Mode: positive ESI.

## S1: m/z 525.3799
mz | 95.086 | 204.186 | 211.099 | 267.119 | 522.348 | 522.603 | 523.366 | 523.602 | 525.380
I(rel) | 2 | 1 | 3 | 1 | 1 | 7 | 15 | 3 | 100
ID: Composition C28H54NaO7+; not identified further. This scan alone may not settle the call. Retention time: 8.6 min.

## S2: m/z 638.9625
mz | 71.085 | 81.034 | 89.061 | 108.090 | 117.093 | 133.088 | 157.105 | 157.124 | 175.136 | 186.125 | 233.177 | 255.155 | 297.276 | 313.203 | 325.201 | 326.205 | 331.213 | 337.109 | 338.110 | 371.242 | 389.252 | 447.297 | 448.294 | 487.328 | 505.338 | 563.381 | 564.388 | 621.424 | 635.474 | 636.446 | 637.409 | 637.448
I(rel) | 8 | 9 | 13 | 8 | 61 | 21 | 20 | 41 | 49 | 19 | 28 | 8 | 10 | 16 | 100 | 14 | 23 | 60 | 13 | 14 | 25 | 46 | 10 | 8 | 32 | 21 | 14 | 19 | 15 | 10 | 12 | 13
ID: By mass alone: 89.061 C4H9O2+, 71.085 C5H11+. No formula scored well. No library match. Retention time: 8.6 min.

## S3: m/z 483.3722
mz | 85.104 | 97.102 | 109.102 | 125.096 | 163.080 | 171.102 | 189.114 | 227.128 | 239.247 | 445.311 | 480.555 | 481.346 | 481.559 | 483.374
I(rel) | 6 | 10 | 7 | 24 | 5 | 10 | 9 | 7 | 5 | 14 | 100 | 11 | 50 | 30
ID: By mass alone: 109.102 C8H13+, 97.102 C7H13+. No formula scored well. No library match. Retention time: 8.6 min.

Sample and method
Organism: Homo sapiens
MS platform: maXis
Study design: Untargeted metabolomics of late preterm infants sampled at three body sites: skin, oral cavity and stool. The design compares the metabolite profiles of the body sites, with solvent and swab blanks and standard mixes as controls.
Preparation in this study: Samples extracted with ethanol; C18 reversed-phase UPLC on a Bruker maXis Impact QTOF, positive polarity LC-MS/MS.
Material: oral cavity swab
Clinical group: healthy late preterm infant
Method: C18 RP-UPLC maXis Impact positive mode
Repository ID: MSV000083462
